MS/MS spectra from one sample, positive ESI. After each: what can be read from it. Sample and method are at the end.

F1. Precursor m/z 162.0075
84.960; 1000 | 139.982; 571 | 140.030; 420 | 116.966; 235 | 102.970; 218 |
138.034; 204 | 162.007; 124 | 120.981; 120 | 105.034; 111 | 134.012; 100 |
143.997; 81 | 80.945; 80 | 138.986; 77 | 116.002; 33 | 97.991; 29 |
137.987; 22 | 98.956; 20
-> Likely inorganic or metal-containing ion. Estimated probability 0.80. Observed at 3.8 min.

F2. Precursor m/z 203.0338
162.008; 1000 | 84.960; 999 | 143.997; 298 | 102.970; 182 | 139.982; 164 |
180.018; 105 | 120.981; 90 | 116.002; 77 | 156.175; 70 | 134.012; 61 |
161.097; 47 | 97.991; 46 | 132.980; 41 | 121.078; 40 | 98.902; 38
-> Probably not a sample metabolite as such: calcium adduct ion, CaC5H11N2O4+. Estimated probability 0.66. Observed at 3.8 min.

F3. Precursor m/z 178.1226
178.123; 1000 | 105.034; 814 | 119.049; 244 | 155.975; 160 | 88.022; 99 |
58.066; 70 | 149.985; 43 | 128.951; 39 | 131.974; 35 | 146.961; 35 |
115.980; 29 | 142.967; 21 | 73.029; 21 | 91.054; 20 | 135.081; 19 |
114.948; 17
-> Ion formula C11H16NO+; adduct and structure open. This scan alone may not settle the call. Estimated probability 0.98. Observed at 3.8 min.
Ranked candidates for C11H16NO [M]+: (2-formylphenyl)methyl-trimethylazanium, C[N+](C)(C)Cc1ccccc1C=O: 25%; trimethyl(phenacyl)azanium, C[N+](C)(C)CC(=O)c1ccccc1: 15%; (3-formylphenyl)methyl-trimethylazanium, C[N+](C)(C)Cc1cccc(C=O)c1: 9%; (4-formylphenyl)methyl-trimethylazanium, C[N+](C)(C)Cc1ccc(C=O)cc1: 6%; other: 45%
Peak assignments: 58.066 = C3H8N+ (loss of C8H8O); 105.034 = C7H5O+ (loss of C4H11N); 119.049 = C8H7O+ (loss of C3H9N); 178.123 = C11H16NO+ (precursor)

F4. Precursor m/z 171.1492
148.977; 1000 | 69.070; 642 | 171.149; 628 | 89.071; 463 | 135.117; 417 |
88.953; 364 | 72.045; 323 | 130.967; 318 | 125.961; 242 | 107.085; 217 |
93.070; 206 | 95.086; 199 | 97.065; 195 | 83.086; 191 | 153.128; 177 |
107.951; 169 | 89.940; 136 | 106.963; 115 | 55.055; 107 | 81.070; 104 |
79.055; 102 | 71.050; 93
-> Best ion formula, uncertain: C9H19N2O+. Observed at 3.8 min.

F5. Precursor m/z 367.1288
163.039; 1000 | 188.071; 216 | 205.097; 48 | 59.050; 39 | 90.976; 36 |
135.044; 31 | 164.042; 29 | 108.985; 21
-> [M+H]+ of C20H18N2O5, probably N-Caffeoyltryptophan, O=C(C=Cc1ccc(O)c(O)c1)NC(Cc1c[nH]c2ccccc12)C(=O)O. Estimated probability 0.75. Observed at 3.7 min.
Ranked candidates for C20H18N2O5 [M+H]+: N-Caffeoyltryptophan, O=C(C=Cc1ccc(O)c(O)c1)NC(Cc1c[nH]c2ccccc12)C(=O)O: 75%; NC(Cc1c[nH]c2ccccc12)C(=O)OC(=O)C=Cc1ccc(O)c(O)c1: 3%; other: 22%
Peak assignments: 163.039 = C9H7O3+ caffeoyl acylium; 188.071 = C11H10NO2+ from *C(Cc1c[nH]c2ccccc12)C(=O)O; 205.097 = C11H13N2O2+ from *NC(Cc1c[nH]c2ccccc12)C(=O)O

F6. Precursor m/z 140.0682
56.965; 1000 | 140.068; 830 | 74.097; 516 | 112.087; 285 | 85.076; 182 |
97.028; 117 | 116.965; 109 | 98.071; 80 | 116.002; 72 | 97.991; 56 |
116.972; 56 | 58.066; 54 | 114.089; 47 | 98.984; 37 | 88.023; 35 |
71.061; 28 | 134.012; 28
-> Ion formula C5H11NNaO2+; adduct and structure open. Another ion of the same compound would help confirm this. Much of the strong signal is not assigned to this ion. Observed at 3.7 min.

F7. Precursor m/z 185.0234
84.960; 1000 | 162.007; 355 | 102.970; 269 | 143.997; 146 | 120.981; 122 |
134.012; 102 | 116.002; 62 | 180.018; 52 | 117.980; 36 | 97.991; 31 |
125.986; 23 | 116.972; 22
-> Probably not a sample metabolite as such: calcium adduct ion, CaC5H9N2O3+. Estimated probability 0.93. Observed at 3.8 min.

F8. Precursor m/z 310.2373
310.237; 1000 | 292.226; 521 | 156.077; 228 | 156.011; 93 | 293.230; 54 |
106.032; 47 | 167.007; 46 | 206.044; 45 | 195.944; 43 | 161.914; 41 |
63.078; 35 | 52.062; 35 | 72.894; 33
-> Ion formula C18H32NO3+; adduct and structure open. This scan alone may not settle the call. Estimated probability 0.95. Observed at 3.8 min.
Peak assignments: 292.226 = C18H30NO2+ (loss of H2O); 310.237 = C18H32NO3+ (precursor)

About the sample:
Sample origin: Homo sapiens
Instrument: Q Exactive
Preparation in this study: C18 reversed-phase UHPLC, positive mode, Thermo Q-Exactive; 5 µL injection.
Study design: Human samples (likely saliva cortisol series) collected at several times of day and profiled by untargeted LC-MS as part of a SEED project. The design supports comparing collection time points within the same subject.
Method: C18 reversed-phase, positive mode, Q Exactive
Time: waking
Project: SEED - - part 1 Jan 2018
Keywords: SEED, Human
MassIVE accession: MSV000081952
